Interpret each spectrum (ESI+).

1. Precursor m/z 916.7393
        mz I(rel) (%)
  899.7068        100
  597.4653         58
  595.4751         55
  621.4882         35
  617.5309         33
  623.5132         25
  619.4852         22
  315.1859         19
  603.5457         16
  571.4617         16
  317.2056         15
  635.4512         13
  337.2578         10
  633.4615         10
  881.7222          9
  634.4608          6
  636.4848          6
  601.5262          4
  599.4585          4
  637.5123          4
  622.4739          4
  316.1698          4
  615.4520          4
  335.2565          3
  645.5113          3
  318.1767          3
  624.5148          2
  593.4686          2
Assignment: Tentative composition C59H98NO6+. Class: Glycerolipids. tR 1550 s.
Annotated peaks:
  899.7068: C59H95O6+ (loss of NH3)
  635.4512: C40H61NO5+•
  623.5132: C37H69NO6+•
  621.4882: C41H65O4+
  597.4653: C42H61O2+
  595.4751: C42H61NO+•
  337.2578: C17H37O6+

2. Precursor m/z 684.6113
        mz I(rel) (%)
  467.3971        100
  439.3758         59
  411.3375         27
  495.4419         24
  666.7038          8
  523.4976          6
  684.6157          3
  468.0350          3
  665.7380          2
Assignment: Tentative composition C41H82NO6+. Class: Glycerolipids. A better scan would help confirm this. tR 1511 s.
Annotated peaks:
  684.6157: C41H82NO6+ precursor
  495.4419: C31H59O4+ (loss of C10H23NO2)
  439.3758: C27H51O4+

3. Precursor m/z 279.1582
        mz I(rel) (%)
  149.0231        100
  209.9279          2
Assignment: Likely formula C16H22O4 ([M+H]+, ion C16H23O4+). Class: Benzene and substituted derivatives. tR 1525 s.
Annotated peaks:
  149.0231: C8H5O3+ (loss of C8H18O)
Ranked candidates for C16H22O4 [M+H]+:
  Dibutyl phthalate, CCCCOC(=O)c1ccccc1C(=O)OCCCC: 0.27
  Diisobutyl phthalate, CC(C)COC(=O)c1ccccc1C(=O)OCC(C)C: 0.07
  Octyl hydrogen phthalate, CCCCCCCCOC(=O)c1ccccc1C(=O)O: 0.07
  not listed: 0.59

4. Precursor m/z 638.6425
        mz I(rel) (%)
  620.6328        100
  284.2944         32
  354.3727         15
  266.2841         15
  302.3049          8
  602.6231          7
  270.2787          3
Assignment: Probably Cer 41:0;O2, C41H83NO3, as [M+H]+. tR 1510 s.
Annotated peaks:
  620.6328: C41H82NO2+ (loss of H2O)
  602.6231: C41H80NO+ (loss of 2 H2O)
  354.3727: C23H48NO+
  302.3049: C18H40NO2+
  284.2944: C18H38NO+
  266.2841: C18H36N+

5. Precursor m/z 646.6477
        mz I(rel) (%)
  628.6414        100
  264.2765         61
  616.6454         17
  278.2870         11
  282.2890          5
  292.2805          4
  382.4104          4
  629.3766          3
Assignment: Composition C43H84NO2+; not identified further. A better scan would help confirm this. tR 1536 s.

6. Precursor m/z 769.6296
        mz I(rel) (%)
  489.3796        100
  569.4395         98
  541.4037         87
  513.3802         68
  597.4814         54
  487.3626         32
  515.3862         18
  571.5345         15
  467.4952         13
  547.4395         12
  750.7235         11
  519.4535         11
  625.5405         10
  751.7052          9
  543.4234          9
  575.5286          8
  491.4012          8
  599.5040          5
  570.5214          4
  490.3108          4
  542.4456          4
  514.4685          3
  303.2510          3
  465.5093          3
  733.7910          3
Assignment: Tentative composition C47H86NaO6+. A better scan would help confirm this. tR 1562 s.

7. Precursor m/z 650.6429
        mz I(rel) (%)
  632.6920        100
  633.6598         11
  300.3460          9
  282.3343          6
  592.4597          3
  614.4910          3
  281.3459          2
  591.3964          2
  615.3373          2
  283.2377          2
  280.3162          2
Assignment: Composition C42H84NO3+; not identified further. A better scan would help confirm this. Much of the strong signal is not assigned to this ion. tR 1524 s.

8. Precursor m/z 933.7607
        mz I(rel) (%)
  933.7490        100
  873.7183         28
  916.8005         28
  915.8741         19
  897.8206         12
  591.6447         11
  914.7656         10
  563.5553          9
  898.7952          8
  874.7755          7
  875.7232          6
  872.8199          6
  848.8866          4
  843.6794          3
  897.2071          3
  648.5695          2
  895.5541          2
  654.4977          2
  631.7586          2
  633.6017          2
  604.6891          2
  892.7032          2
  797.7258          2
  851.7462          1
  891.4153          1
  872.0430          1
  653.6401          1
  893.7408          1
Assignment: Tentative composition C59H101N2O6+. This ion alone may not settle the call. tR 1559 s.

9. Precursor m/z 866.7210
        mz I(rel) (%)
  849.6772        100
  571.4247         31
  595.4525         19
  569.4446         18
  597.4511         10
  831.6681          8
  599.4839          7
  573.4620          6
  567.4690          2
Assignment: Tentative composition C55H96NO6+. tR 1550 s.

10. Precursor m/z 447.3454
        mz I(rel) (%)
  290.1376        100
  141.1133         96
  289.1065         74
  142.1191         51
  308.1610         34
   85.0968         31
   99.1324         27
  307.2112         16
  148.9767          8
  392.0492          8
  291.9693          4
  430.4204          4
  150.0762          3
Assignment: Tentative composition C28H47O4+. A better scan would help confirm this. Much of the strong signal is not assigned to this ion. tR 1525 s.

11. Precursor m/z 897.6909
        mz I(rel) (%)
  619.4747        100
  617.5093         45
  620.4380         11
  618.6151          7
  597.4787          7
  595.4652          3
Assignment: Composition C57H94NaO6+; not identified further. A better scan would help confirm this. tR 1556 s.

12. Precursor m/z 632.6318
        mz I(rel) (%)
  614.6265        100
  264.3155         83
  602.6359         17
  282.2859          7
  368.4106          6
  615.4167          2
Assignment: Tentative composition C42H82NO2+. A better scan would help confirm this. tR 1512 s.

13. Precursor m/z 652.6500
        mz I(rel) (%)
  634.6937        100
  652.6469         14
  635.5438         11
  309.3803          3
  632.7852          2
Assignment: Tentative composition C42H84NO3+. The selected precursor is its M+2 isotope peak. tR 1516 s.

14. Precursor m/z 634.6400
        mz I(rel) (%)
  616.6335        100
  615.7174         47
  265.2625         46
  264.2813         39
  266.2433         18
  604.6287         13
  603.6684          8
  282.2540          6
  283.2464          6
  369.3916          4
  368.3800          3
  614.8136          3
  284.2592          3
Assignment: Tentative composition C42H82NO2+. The selected precursor is its M+2 isotope peak. tR 1515 s.

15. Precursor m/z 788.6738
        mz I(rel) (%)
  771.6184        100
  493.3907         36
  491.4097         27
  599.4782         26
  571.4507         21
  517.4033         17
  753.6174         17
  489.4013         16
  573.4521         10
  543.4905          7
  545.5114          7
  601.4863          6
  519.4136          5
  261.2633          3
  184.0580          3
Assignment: Tentative composition C49H90NO6+. Much of the strong signal is not assigned to this ion. tR 1531 s.

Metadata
Organism: Homo sapiens
Mass spectrometer: LTQ Velos ETD
Method: LC-MS/MS lipidomics positive mode
Clinical group: undiagnosed disease network participant (proband or relative)
Material: blood plasma
Data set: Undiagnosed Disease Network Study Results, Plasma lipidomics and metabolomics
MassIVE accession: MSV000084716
